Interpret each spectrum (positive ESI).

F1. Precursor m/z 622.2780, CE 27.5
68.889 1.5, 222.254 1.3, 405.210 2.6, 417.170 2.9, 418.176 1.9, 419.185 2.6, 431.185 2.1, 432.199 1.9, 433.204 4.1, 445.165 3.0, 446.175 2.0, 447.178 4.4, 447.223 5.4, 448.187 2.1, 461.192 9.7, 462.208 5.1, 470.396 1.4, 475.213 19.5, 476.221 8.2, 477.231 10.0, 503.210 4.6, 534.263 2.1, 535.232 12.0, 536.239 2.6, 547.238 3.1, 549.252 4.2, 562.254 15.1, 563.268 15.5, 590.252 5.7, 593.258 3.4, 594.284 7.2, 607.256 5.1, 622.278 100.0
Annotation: Neutral losses: CO to 594.284, CH4O to 590.252, C6H10O4 to 476.221.

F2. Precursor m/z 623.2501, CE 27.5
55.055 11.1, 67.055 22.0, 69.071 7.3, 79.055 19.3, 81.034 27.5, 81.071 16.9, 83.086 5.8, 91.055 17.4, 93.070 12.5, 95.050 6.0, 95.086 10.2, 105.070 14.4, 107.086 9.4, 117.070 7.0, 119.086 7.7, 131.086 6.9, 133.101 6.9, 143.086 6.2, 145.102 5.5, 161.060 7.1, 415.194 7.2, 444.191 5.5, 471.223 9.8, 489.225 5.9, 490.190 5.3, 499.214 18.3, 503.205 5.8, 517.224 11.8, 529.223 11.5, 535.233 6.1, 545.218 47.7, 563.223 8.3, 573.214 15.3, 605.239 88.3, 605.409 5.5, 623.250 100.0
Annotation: C35H35N4O7+; most likely C35H34N4O7 as [M+H]+. No structure assigned.
Peak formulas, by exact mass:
  m/z 623.250 precursor
  m/z 605.239 C35H33N4O6+
  m/z 573.214 C34H29N4O5+
  m/z 545.218 C33H29N4O4+
  m/z 499.214 C32H27N4O2+
  m/z 161.060 C10H9O2+
  m/z 145.102 C11H13+
  m/z 143.086 C11H11+
  m/z 133.101 C10H13+
  m/z 131.086 C10H11+
  m/z 119.086 C9H11+
  m/z 117.070 C9H9+
  m/z 107.086 C8H11+
  m/z 105.070 C8H9+
  m/z 95.086 C7H11+
  m/z 95.050 C6H7O+
  m/z 93.070 C7H9+
  m/z 91.055 C7H7+
  m/z 83.086 C6H11+
  m/z 81.071 C6H9+
  m/z 81.034 C5H5O+
  m/z 79.055 C6H7+
  m/z 69.071 C5H9+
  m/z 67.055 C5H7+
  m/z 55.055 C4H7+

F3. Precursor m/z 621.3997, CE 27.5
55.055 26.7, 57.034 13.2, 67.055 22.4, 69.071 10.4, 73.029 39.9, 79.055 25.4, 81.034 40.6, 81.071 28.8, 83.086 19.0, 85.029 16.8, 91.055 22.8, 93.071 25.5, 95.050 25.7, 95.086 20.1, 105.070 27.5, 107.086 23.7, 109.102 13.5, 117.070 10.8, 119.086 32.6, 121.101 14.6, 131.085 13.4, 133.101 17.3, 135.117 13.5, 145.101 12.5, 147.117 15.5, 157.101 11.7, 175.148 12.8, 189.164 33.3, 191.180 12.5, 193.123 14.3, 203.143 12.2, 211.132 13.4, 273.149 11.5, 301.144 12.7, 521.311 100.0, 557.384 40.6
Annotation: C35H57O9+; most likely C35H56O9 as [M+H]+. No structure assigned.
Peak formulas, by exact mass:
  m/z 557.384 C34H53O6+
  m/z 521.311 C29H45O8+
  m/z 301.144 C18H21O4+
  m/z 273.149 C17H21O3+
  m/z 203.143 C14H19O+
  m/z 193.123 C12H17O2+
  m/z 191.180 C14H23+
  m/z 189.164 C14H21+
  m/z 175.148 C13H19+
  m/z 157.101 C12H13+
  m/z 147.117 C11H15+
  m/z 145.101 C11H13+
  m/z 135.117 C10H15+
  m/z 133.101 C10H13+
  m/z 131.085 C10H11+
  m/z 121.101 C9H13+
  m/z 119.086 C9H11+
  m/z 117.070 C9H9+
  m/z 109.102 C8H13+
  m/z 107.086 C8H11+
  m/z 105.070 C8H9+
  m/z 95.086 C7H11+
  m/z 95.050 C6H7O+
  m/z 93.071 C7H9+
  m/z 91.055 C7H7+
  m/z 85.029 C4H5O2+
  m/z 83.086 C6H11+
  m/z 81.071 C6H9+
  m/z 81.034 C5H5O+
  m/z 79.055 C6H7+
  m/z 73.029 C3H5O2+
  m/z 69.071 C5H9+
  m/z 67.055 C5H7+
  m/z 57.034 C3H5O+
  m/z 55.055 C4H7+
Candidates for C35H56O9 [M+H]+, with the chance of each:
  C=C(C)C(O)CCC(C)(O)C1(O)CCC2(C)C1C(OC(C)=O)CC1C3(C)CCC(OC(=O)CC(=O)O)C(C)(C)C3CCC12C: 0.35
  something else: 0.65

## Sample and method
Study organism: Rosa multiflora
MS platform: Q Exactive
Title: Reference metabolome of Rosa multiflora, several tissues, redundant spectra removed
